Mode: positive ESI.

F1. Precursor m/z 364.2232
55.054(6) C4H7+,70.065(3),72.081(100) C4H10N+,86.096(1),120.081(9) C8H10N+,166.086(4) C9H12NO2+ (C10H18N2O2 lost),171.149(32) C9H19N2O+ (C10H11NO3 lost),199.144(24) C10H19N2O2+ (C9H11NO2 lost),265.154(3)
ID: [M+H]+ of C19H29N3O4; probably Val-Val-Phe, CC(C)C(N)C(=O)NC(C(=O)NC(Cc1ccccc1)C(=O)O)C(C)C or a near isomer. Class: Polypeptides. Elutes at 249 s.
Candidates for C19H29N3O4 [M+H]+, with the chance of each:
Val-Val-Phe, CC(C)C(N)C(=O)NC(C(=O)NC(Cc1ccccc1)C(=O)O)C(C)C (0.76)
not listed (0.24)

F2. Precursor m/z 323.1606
70.065(1),79.054(2),81.057(2),81.070(2),86.096(3),91.054(1),96.081(7) C6H10N+,104.053(1),106.065(1),122.060(1),124.076(28) C7H10NO+ (C9H13NO4 lost),136.076(54) C8H10NO+ (C8H13NO4 lost),138.091(2),146.060(1),164.070(100) C9H10NO2+ (C7H13NO3 lost),182.081(85) C9H12NO3+ (C7H11NO2 lost),195.138(1),213.148(1)
ID: Best ion formula, uncertain: C16H23N2O5+. Elutes at 253 s.

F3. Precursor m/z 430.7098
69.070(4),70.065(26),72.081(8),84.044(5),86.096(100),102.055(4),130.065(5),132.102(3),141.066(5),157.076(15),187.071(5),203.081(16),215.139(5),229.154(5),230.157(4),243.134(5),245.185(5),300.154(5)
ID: By mass alone: 157.076 C10H9N2+, 141.066 C6H9N2O2+, 86.096 C5H12N+, 72.081 C4H10N+, 70.065 C4H8N+. Commonly read as 86.096 (leucine or isoleucine immonium), 70.065 (proline immonium), though other structures fit. Elutes at 244 s.

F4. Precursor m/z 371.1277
70.065(2),72.081(2),86.096(2),106.065(8) C7H8N+,107.073(1),120.081(27) C8H10N+,121.084(7),148.076(23) C9H10NO+,166.086(100) C9H12NO2+,167.089(1),177.102(8) C10H13N2O+ (C6H10O5S lost),178.106(3),200.037(2),205.097(2),206.100(1),228.033(2),273.159(5) C16H21N2O2+ (H2O4S lost),291.170(15) C16H23N2O3+ (SO3 lost)
ID: Best ion formula, uncertain: C16H23N2O6S+. This ion alone may not settle the call. Elutes at 264 s.

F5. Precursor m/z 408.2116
83.060(10) C4H7N2+,84.044(28) C4H6NO+,86.096(100) C5H12N+,102.055(13) C4H8NO2+,120.081(84) C8H10N+,121.084(6),132.102(26) C6H14NO2+,136.076(11) C8H10NO+,166.086(18) C9H12NO2+,186.091(10) C12H12NO+,196.145(5) C10H18N3O+,197.128(5) C10H17N2O2+,215.139(21) C10H19N2O3+ (C10H11NO3 lost),231.112(15) C13H15N2O2+ (C7H15NO4 lost),243.133(20) C11H19N2O4+ (C9H11NO2 lost),249.123(11) C13H17N2O3+ (C7H13NO3 lost),249.160(5) C14H21N2O2+ (C6H9NO4 lost),277.118(8) C14H17N2O4+ (C6H13NO2 lost)
ID: [M+H]+ of C20H29N3O6; a weak lead is Glu-Ile-Phe, CCC(C)C(NC(=O)C(N)CCC(=O)O)C(=O)NC(Cc1ccccc1)C(=O)O or something close to it. Class: Polypeptides. Elutes at 255 s.
Candidates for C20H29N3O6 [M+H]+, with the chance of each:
Glu-Phe-Ile, CCC(C)C(NC(=O)C(Cc1ccccc1)NC(=O)C(N)CCC(=O)O)C(=O)O (0.10)
Glu-Ile-Phe, CCC(C)C(NC(=O)C(N)CCC(=O)O)C(=O)NC(Cc1ccccc1)C(=O)O (0.07)
not listed (0.83)

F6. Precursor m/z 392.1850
56.050(53) C3H6N+,61.011(36) C2H5S+,70.065(100) C4H8N+,72.081(13) C4H10N+,84.044(29) C4H6NO+,86.096(62) C5H12N+,104.053(89) C4H10NS+,116.070(22) C5H10NO2+,120.081(31) C8H10N+,122.060(10) C7H8NO+,132.102(16) C6H14NO2+,136.076(21) C8H10NO+,188.073(34) C8H14NO2S+,197.128(16) C10H17N2O2+ (C6H13NO4S lost),229.154(24) C11H21N2O3+ (C5H9NO3S lost),233.095(41) C9H17N2O3S+ (C7H13NO3 lost),243.133(19) C11H19N2O4+ (C5H11NO2S lost),261.090(65) C10H17N2O4S+ (C6H13NO2 lost)
ID: [M+H]+ of C16H29N3O6S; a weak lead is Met-Glu-Leu, CSCCC(N)C(=O)NC(CCC(=O)O)C(=O)NC(CC(C)C)C(=O)O or something close to it. Elutes at 241 s.
Candidates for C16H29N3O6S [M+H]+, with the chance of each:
Met-Glu-Leu, CSCCC(N)C(=O)NC(CCC(=O)O)C(=O)NC(CC(C)C)C(=O)O (0.08)
Met-Glu-Ile, CCC(C)C(NC(=O)C(CCC(=O)O)NC(=O)C(N)CCSC)C(=O)O (0.06)
not listed (0.86)

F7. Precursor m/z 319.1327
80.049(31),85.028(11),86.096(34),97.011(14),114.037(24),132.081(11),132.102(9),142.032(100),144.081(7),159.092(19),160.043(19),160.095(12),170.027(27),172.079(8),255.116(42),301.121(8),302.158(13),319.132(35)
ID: Precursor loses CH2O2 + H2O to 255.116. Formula candidates: C13H23N2O5S+ 0.58. If right, neutral C13H22N2O5S, [M+H]+. Under C13H23N2O5S+: fragments: 301.121 C13H21N2O4S+, 255.116 C12H19N2O2S+, 172.079 C8H14NOS+, 170.027 C7H8NO2S+, 160.043 C6H10NO2S+, 159.092 C10H11N2+, 144.081 C10H10N+, 142.032 C6H8NOS+, 132.102 C6H14NO2+, 132.081 C9H10N+, 114.037 C5H8NS+, 97.011 C5H5S+, 86.096 C5H12N+, 85.028 C4H5O2+, 80.049 C5H6N+. Elutes at 257 s.

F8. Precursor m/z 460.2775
70.065(22) C4H8N+,72.081(18) C4H10N+,74.060(26) C3H8NO+,84.081(7) C5H10N+,86.096(100) C5H12N+,87.055(7) C3H7N2O+,120.081(8) C8H10N+,132.102(7) C6H14NO2+,136.076(7) C8H10NO+,141.102(9) C7H13N2O+,155.118(15) C8H15N2O+,164.071(9) C9H10NO2+,183.113(8) C9H15N2O2+,200.139(37) C9H18N3O2+,215.139(9) C10H19N2O3+,228.134(20) C10H18N3O3+,233.149(18) C10H21N2O4+,329.181(8) C14H25N4O5+ (C6H13NO2 lost)
ID: [M+H]+ of C20H37N5O7; a weak lead is CCC(C)C(NC(=O)C(NC(=O)C(CC(N)=O)NC(=O)C(N)CC(C)C)C(C)O)C(=O)O or something close to it. Elutes at 251 s.

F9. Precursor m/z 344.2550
55.055(5) C4H7+,69.070(2),70.065(2),72.081(66) C4H10N+,86.096(100) C5H12N+,132.102(4),185.129(2),185.165(53) C10H21N2O+ (C7H13NO3 lost),199.180(3),213.160(42) C11H21N2O2+ (C6H13NO2 lost),227.175(3),231.169(3),245.186(6) C12H25N2O3+ (C5H9NO lost)
ID: [M+H]+ of C17H33N3O4; a weak lead is Val-Leu-Ile, CCC(C)C(NC(=O)C(CC(C)C)NC(=O)C(N)C(C)C)C(=O)O or something close to it. Class: Polypeptides. Elutes at 263 s.
Candidates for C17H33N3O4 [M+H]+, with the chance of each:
Val-Ile-Ile, CCC(C)C(NC(=O)C(NC(=O)C(N)C(C)C)C(C)CC)C(=O)O (0.06)
Val-Ile-Leu, CCC(C)C(NC(=O)C(N)C(C)C)C(=O)NC(CC(C)C)C(=O)O (0.04)
Val-Leu-Ile, CCC(C)C(NC(=O)C(CC(C)C)NC(=O)C(N)C(C)C)C(=O)O (0.03)
not listed (0.87)

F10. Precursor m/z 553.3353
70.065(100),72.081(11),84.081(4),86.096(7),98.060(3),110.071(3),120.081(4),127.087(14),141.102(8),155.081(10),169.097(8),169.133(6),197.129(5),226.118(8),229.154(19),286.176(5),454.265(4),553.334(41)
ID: By mass alone: 169.133 C9H17N2O+, 169.097 C8H13N2O2+, 155.081 C7H11N2O2+, 141.102 C7H13N2O+, 127.087 C6H11N2O+, 86.096 C5H12N+, 72.081 C4H10N+, 70.065 C4H8N+. Commonly read as 70.065 (proline immonium), though other structures fit. Elutes at 242 s.

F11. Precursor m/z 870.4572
70.065(100) C4H8N+,72.081(9) C4H10N+,75.055(3),84.044(13) C4H6NO+,84.081(5) C5H10N+,86.096(15) C5H12N+,101.071(6) C4H9N2O+,102.055(3),120.081(4),129.102(5) C6H13N2O+,185.092(9) C8H13N2O3+,213.087(13) C9H13N2O4+,215.138(7) C10H19N2O3+,269.124(4),270.108(6) C11H16N3O5+,287.135(6),398.166(9),628.330(14)
ID: Ion C38H64N9O14+, likely [M+H]+ of C38H63N9O14; structure open. Class: Polypeptides. Elutes at 258 s.

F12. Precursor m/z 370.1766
70.065(2),72.081(1),84.081(1),86.096(1),103.054(1),120.081(100) C8H10N+,166.086(12) C9H12NO2+,177.102(36) C10H13N2O+ (C10H11NO3 lost),205.097(10) C11H13N2O2+ (C9H11NO2 lost)
ID: [M+H]+ of C20H23N3O4; a weak lead is Gly-Phe-Phe, NCC(=O)NC(Cc1ccccc1)C(=O)NC(Cc1ccccc1)C(=O)O or something close to it. Class: Carboxylic acids and derivatives. Elutes at 264 s.
Candidates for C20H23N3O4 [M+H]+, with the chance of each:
Gly-Phe-Phe, NCC(=O)NC(Cc1ccccc1)C(=O)NC(Cc1ccccc1)C(=O)O (0.64)
Phe-Gly-Phe, NC(Cc1ccccc1)C(=O)NCC(=O)NC(Cc1ccccc1)C(=O)O (0.05)
not listed (0.31)

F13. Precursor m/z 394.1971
69.070(11) C5H9+,70.065(4) C4H8N+,72.081(16) C4H10N+,86.096(100) C5H12N+,88.039(4) C3H6NO2+,91.054(5) C7H7+,120.081(38) C8H10N+,130.065(3),136.076(26) C8H10NO+,166.086(15) C9H12NO2+,175.086(3),183.113(5) C9H15N2O2+,200.070(3),201.123(11) C9H17N2O3+ (C10H11NO3 lost),229.118(24) C10H17N2O4+ (C9H11NO2 lost),235.144(9) C13H19N2O2+ (C6H9NO4 lost),263.140(5) C14H19N2O3+ (C5H9NO3 lost),281.113(14) C13H17N2O5+ (C6H11NO lost)
ID: Ion C19H28N3O6+, likely [M+H]+ of C19H27N3O6; structure open. Elutes at 248 s.
Candidates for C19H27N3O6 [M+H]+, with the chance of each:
Ile-Asp-Phe, CCC(C)C(N)C(=O)NC(CC(=O)O)C(=O)NC(Cc1ccccc1)C(=O)O (0.20)
Leu-Asp-Phe, CC(C)CC(N)C(=O)NC(CC(=O)O)C(=O)NC(Cc1ccccc1)C(=O)O (0.11)
not listed (0.69)

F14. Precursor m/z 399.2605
69.070(1),70.065(100) C4H8N+,72.081(3),75.055(1),84.081(2),86.096(43) C5H12N+,110.096(1),116.071(7) C5H10NO2+,120.081(4) C8H10N+,129.102(1),143.118(13) C7H15N2O+,171.113(3),183.149(2),207.113(2),229.154(68) C11H21N2O3+ (C8H14N2O2 lost),256.165(1),268.164(1),284.197(2)
ID: [M+H]+ of C19H34N4O5; a weak lead is CCC(C)C(NC(=O)C1CCCN1C(=O)C(NC(=O)C(C)N)C(C)C)C(=O)O or something close to it. Elutes at 261 s.
Candidates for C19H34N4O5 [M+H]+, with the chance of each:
CCC(C)C(NC(=O)C1CCCN1C(=O)C(NC(=O)C(C)N)C(C)C)C(=O)O (0.36)
CC(C)CC(NC(=O)C1CCCN1C(=O)C(NC(=O)C(C)N)C(C)C)C(=O)O (in silico) (0.03)
not listed (0.61)

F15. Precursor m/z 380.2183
56.050(13) C3H6N+,58.065(9) C3H8N+,74.060(39) C3H8NO+,84.044(12) C4H6NO+,86.096(49) C5H12N+,101.071(33) C4H9N2O+,120.044(11) C7H6NO+,120.081(100) C8H10N+,142.123(6) C8H16NO+,158.096(15) C11H12N+,166.086(7) C9H12NO2+,176.107(15) C11H14NO+,177.102(6) C10H13N2O+,187.144(52) C9H19N2O2+ (C10H11NO3 lost),215.139(22) C10H19N2O3+ (C9H11NO2 lost),221.128(94) C12H17N2O2+ (C7H13NO3 lost),249.123(37) C13H17N2O3+ (C6H13NO2 lost),279.170(7) C15H23N2O3+ (C4H7NO2 lost)
ID: Ion C19H30N3O5+, likely [M+H]+ of C19H29N3O5; structure open. Class: Polypeptides. Elutes at 257 s.
Candidates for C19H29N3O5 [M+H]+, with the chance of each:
Thr-Phe-Ile, CCC(C)C(NC(=O)C(Cc1ccccc1)NC(=O)C(N)C(C)O)C(=O)O (0.16)
Thr-Phe-Leu, CC(C)CC(NC(=O)C(Cc1ccccc1)NC(=O)C(N)C(C)O)C(=O)O (0.05)
not listed (0.79)

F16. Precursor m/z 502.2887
70.065(30) C4H8N+,72.081(31) C4H10N+,84.044(24) C4H6NO+,84.081(10) C5H10N+,86.096(100) C5H12N+,102.055(13) C4H8NO2+,115.087(10) C5H11N2O+,120.081(15) C8H10N+,129.102(12) C6H13N2O+,132.102(13) C6H14NO2+,137.060(11) C8H9O2+,143.081(11) C6H11N2O2+,201.123(52) C9H17N2O3+,229.118(23) C10H17N2O4+,236.128(10) C13H18NO3+,300.155(24) C13H22N3O5+,371.191(16) C16H27N4O6+ (C6H13NO2 lost),502.290(15) C22H40N5O8+ (precursor)
ID: Ion C22H40N5O8+, likely [M+H]+ of C22H39N5O8; structure open. Elutes at 251 s.

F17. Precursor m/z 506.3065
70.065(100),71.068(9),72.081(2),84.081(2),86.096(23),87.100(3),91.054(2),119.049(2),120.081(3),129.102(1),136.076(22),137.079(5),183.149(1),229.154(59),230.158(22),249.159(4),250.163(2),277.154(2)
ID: [M+H]+ of C26H40N4O6; a weak lead is CCC(C)C(NC(=O)C1CCCN1C(=O)C(NC(=O)C(N)Cc1ccc(O)cc1)C(C)CC)C(=O)O or something close to it. What was isolated is the M+1 isotope of that ion. Elutes at 259 s.

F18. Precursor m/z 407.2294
70.065(13) C4H8N+,83.060(41) C4H7N2+,84.044(39) C4H6NO+,86.096(66) C5H12N+,101.071(6) C4H9N2O+,120.081(100) C8H10N+,129.066(9) C5H9N2O2+,132.102(21) C6H14NO2+,166.086(36) C9H12NO2+,186.091(8) C12H12NO+,196.144(19) C10H18N3O+,197.129(15) C10H17N2O2+,214.155(11) C10H20N3O2+ (C10H11NO3 lost),224.139(9) C11H18N3O2+ (C9H13NO3 lost),230.129(12) C13H16N3O+ (C7H15NO4 lost),231.113(9) C13H15N2O2+ (C7H16N2O3 lost),242.150(11) C11H20N3O3+ (C9H11NO2 lost),389.217(30) C20H29N4O4+ (H2O lost)
ID: [M+H]+ of C20H30N4O5; a weak lead is Gln-Leu-Phe, CC(C)CC(NC(=O)C(N)CCC(N)=O)C(=O)NC(Cc1ccccc1)C(=O)O or something close to it. Class: Polypeptides. Elutes at 257 s.
Candidates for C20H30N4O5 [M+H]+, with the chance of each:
Gln-Leu-Phe, CC(C)CC(NC(=O)C(N)CCC(N)=O)C(=O)NC(Cc1ccccc1)C(=O)O (0.22)
Gln-Ile-Phe, CCC(C)C(NC(=O)C(N)CCC(N)=O)C(=O)NC(Cc1ccccc1)C(=O)O (0.07)
not listed (0.71)

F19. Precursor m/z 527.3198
55.055(4) C4H7+,70.065(100) C4H8N+,72.081(75) C4H10N+,84.081(7) C5H10N+,86.096(16) C5H12N+,101.071(4) C4H9N2O+,110.071(4),120.081(7) C8H10N+,129.066(5) C5H9N2O2+,129.102(8) C6H13N2O+,141.102(4),213.123(3),228.134(16) C10H18N3O3+,229.154(83) C11H21N2O3+,271.176(6) C12H23N4O3+,299.171(13) C13H23N4O4+,300.191(9) C14H26N3O4+,527.317(4) C24H43N6O7+ (precursor)
ID: Ion C24H43N6O7+, likely [M+H]+ of C24H42N6O7; structure open. Elutes at 245 s.

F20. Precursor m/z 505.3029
70.065(100) C4H8N+,72.081(2),84.044(3),86.096(33) C5H12N+,91.054(2),102.055(2),116.071(5) C5H10NO2+,119.049(2),120.081(9) C8H10N+,132.102(2),136.076(23) C8H10NO+,183.149(2),215.138(2),229.154(79) C11H21N2O3+,243.133(4) C11H19N2O4+,249.160(7) C14H21N2O2+,263.139(6) C14H19N2O3+,277.154(3)
ID: [M+H]+ of C26H40N4O6; a weak lead is CCC(C)C(NC(=O)C1CCCN1C(=O)C(NC(=O)C(N)Cc1ccc(O)cc1)C(C)CC)C(=O)O or something close to it. Elutes at 264 s.

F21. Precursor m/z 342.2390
69.070(4),70.065(100) C4H8N+,84.081(2),86.096(40) C5H12N+,109.028(3),116.071(11) C5H10NO2+,120.081(4) C8H10N+,183.149(7) C10H19N2O+ (C7H13NO3 lost),189.091(2),199.180(4) C11H23N2O+ (C6H9NO3 lost),209.117(3),211.144(9) C11H19N2O2+ (C6H13NO2 lost),225.112(7) C12H17O4+ (C5H15N3 lost),227.127(2),227.175(2),229.154(60) C11H21N2O3+ (C6H11NO lost),307.084(7),342.238(17) C17H32N3O4+ (precursor)
ID: [M+H]+ of C17H31N3O4; a weak lead is Leu-Pro-Ile, CCC(C)C(NC(=O)C1CCCN1C(=O)C(N)CC(C)C)C(=O)O or something close to it. Class: Carboxylic acids and derivatives. Elutes at 244 s.
Candidates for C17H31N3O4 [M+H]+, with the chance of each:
diprotin A, CCC(C)C(N)C(=O)N1CCCC1C(=O)NC(C(=O)O)C(C)CC (0.27)
Leu-Pro-Ile, CCC(C)C(NC(=O)C1CCCN1C(=O)C(N)CC(C)C)C(=O)O (0.08)
not listed (0.65)

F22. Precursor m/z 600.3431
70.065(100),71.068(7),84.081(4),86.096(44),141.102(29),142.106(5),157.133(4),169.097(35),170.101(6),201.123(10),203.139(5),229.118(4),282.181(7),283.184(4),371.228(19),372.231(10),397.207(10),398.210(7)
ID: Ion C27H47N6O9+, likely [M+H]+ of C27H46N6O9; structure open. Class: Polypeptides. What was isolated is the M+1 isotope of that ion. Elutes at 255 s.

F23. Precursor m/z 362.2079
55.054(3),70.065(100) C4H8N+,72.081(36) C4H10N+,86.096(14) C5H12N+,87.100(2),104.053(2),116.071(30) C5H10NO2+,120.081(37) C8H10N+,166.086(2),169.133(27) C9H17N2O+ (C10H11NO3 lost),172.115(2),197.128(20) C10H17N2O2+ (C9H11NO2 lost),217.136(4),219.149(13) C13H19N2O+ (C6H9NO3 lost),247.144(8) C14H19N2O2+ (C5H9NO2 lost),263.139(8) C14H19N2O3+ (C5H9NO lost),265.154(3),362.207(9) C19H28N3O4+ (precursor)
ID: [M+H]+ of C19H27N3O4; probably Val-Phe-Pro, CC(C)C(N)C(=O)NC(Cc1ccccc1)C(=O)N1CCCC1C(=O)O or a near isomer. Class: Carboxylic acids and derivatives. Elutes at 243 s.
Candidates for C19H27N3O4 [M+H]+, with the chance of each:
Val-Phe-Pro, CC(C)C(N)C(=O)NC(Cc1ccccc1)C(=O)N1CCCC1C(=O)O (0.76)
Val-Pro-Phe, CC(C)C(N)C(=O)N1CCCC1C(=O)NC(Cc1ccccc1)C(=O)O (0.03)
not listed (0.21)

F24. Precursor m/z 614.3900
70.065(52) C4H8N+,72.081(39) C4H10N+,84.044(42) C4H6NO+,84.081(11) C5H10N+,86.096(100) C5H12N+,101.071(56) C4H9N2O+,120.081(11) C8H10N+,129.103(8) C6H13N2O+,155.081(14) C7H11N2O2+,157.133(32) C8H17N2O+,172.108(10) C7H14N3O2+,185.129(15) C9H17N2O2+,200.103(9) C8H14N3O3+,215.139(10) C10H19N2O3+,299.171(8),313.187(23),384.224(34) C17H30N5O5+,483.292(19) C22H39N6O6+ (C6H13NO2 lost)
ID: [M+H]+ of C28H51N7O8; a weak lead is CCC(C)C(NC(=O)C(NC(=O)C(C)NC(=O)C(C)N)C(C)C)C(=O)NC(CCC(N)=O)C(=O)NC(CC(C)C)C(=O)O or something close to it. Class: Carboxylic acids and derivatives. Elutes at 259 s.

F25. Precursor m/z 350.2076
70.065(1),86.096(15) C5H12N+,103.054(1),120.081(100) C8H10N+,132.102(3),157.133(5) C8H17N2O+ (C10H11NO3 lost),185.128(3),191.118(38) C11H15N2O+ (C7H13NO3 lost),219.113(17) C12H15N2O2+ (C6H13NO2 lost),279.170(3)
ID: [M+H]+ of C18H27N3O4; a weak lead is Ala-Phe-Ile, CCC(C)C(NC(=O)C(Cc1ccccc1)NC(=O)C(C)N)C(=O)O or something close to it. Elutes at 259 s.
Candidates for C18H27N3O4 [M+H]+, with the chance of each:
Ala-Phe-Leu, CC(C)CC(NC(=O)C(Cc1ccccc1)NC(=O)C(C)N)C(=O)O (0.16)
Ala-Phe-Ile, CCC(C)C(NC(=O)C(Cc1ccccc1)NC(=O)C(C)N)C(=O)O (0.12)
not listed (0.72)

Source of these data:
Organism: Mus musculus
Acquired on: Q Exactive
Study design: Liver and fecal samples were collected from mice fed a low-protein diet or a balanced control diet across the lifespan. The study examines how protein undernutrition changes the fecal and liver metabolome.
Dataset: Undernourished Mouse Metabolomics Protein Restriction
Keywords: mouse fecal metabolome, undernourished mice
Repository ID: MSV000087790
